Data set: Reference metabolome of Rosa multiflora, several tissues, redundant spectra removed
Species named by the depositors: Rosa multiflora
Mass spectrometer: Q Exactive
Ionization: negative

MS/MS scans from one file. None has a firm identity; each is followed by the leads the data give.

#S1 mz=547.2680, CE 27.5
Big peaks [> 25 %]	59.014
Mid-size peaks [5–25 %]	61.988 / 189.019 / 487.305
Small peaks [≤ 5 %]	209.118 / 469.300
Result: Fragments with one fitting formula: 59.014 C2H3O2-.

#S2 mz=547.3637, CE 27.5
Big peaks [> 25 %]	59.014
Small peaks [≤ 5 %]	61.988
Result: Best ion formula, uncertain: C32H51O7-.
Fragment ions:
  59.014 C2H3O2-

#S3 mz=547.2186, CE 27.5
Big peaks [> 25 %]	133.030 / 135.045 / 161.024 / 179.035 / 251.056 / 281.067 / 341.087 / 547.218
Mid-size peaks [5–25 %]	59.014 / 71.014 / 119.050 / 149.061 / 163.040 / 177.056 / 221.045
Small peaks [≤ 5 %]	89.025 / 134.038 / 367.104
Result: [M-H]- of C28H36O11; a weak lead is CC1=CC(=O)CC(C)(C)C1(O)C=CC(C)OC1OC(COC(=O)C=Cc2ccc(O)c(O)c2)C(O)C(O)C1O or something close to it.
Fragment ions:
  547.218 precursor
  341.087 C15H17O9-
  281.067 C13H13O7-
  251.056 C12H11O6-
  221.045 C11H9O5-
  179.035 C9H7O4-
  177.056 C10H9O3-
  163.040 C9H7O3-
  161.024 C9H5O3-
  149.061 C9H9O2-
  135.045 C8H7O2-
  133.030 C8H5O2-
  119.050 C8H7O-
  71.014 C3H3O2-
  59.014 C2H3O2-
Ranked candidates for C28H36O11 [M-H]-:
  CC1=CC(=O)CC(C)(C)C1(O)C=CC(C)OC1OC(COC(=O)C=Cc2ccc(O)c(O)c2)C(O)C(O)C1O (20%)
  CC(=O)C=CC1=C(C)C(O)C(OC2OC(COC(=O)C=Cc3ccc(O)c(O)c3)C(O)C(O)C2O)CC1(C)C (16%)
  other (64%)

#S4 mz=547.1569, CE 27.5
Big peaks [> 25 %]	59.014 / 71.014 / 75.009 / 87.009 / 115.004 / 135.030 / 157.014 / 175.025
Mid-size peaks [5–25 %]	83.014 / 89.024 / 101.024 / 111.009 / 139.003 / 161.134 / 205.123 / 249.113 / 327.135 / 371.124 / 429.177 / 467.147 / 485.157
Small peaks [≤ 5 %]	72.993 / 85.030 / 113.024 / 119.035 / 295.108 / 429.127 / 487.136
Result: Best ion formula, uncertain: C25H27N2O12-.
Fragment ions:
  487.136 C23H23N2O10- loss of C2H4O2
  485.157 C24H25N2O9- loss of CH2O3
  467.147 C24H23N2O8- loss of CH4O4
  371.124 C19H19N2O6- loss of C6H8O6
  327.135 C18H19N2O4-
  249.113 C14H17O4-
  205.123 C13H17O2-
  175.025 C6H7O6-
  161.134 C12H17-
  157.014 C6H5O5-
  135.030 C4H7O5-
  119.035 C4H7O4-
  115.004 C4H3O4-
  113.024 C5H5O3-
  111.009 C5H3O3-
  101.024 C4H5O3-
  89.024 C3H5O3-
  87.009 C3H3O3-
  85.030 C4H5O2-
  83.014 C4H3O2-
  75.009 C2H3O3-
  72.993 C2HO3-
  71.014 C3H3O2-
  59.014 C2H3O2-

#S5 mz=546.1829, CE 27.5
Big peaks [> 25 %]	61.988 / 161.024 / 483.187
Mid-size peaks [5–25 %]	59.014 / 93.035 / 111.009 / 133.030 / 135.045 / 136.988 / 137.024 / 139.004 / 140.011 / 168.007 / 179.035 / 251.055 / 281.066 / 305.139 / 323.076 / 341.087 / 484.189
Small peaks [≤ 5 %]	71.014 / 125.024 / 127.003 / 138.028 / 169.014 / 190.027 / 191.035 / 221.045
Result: Fragments with one fitting formula: 111.009 C5H3O3-, 93.035 C6H5O-, 59.014 C2H3O2-.

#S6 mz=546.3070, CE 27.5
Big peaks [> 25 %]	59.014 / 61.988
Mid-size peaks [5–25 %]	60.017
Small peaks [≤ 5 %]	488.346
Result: Best ion formula, uncertain: C30H44NO8-.
Fragment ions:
  59.014 C2H3O2-

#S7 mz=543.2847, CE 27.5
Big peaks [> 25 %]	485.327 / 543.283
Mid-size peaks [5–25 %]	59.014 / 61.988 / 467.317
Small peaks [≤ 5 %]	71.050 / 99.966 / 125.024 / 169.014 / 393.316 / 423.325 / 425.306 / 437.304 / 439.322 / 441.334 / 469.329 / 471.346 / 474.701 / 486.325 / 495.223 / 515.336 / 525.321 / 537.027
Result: Fragments with one fitting formula: 71.050 C4H7O-, 59.014 C2H3O2-.

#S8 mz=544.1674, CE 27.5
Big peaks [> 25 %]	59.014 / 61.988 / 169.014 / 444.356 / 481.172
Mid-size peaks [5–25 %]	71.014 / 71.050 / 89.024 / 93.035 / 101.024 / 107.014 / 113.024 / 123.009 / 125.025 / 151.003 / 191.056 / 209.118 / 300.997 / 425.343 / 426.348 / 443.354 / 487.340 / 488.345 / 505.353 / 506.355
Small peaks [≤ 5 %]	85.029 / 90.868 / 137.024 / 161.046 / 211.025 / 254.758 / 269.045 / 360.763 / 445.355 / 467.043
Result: Best ion formula, uncertain: C23H30NO14-.
Fragment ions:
  211.025 C9H7O6-
  209.118 C12H17O3-
  191.056 C7H11O6-
  169.014 C7H5O5-
  161.046 C6H9O5-
  137.024 C7H5O3-
  125.025 C6H5O3-
  113.024 C5H5O3-
  101.024 C4H5O3-
  93.035 C6H5O-
  89.024 C3H5O3-
  85.029 C4H5O2-
  71.050 C4H7O-
  71.014 C3H3O2-
  59.014 C2H3O2-
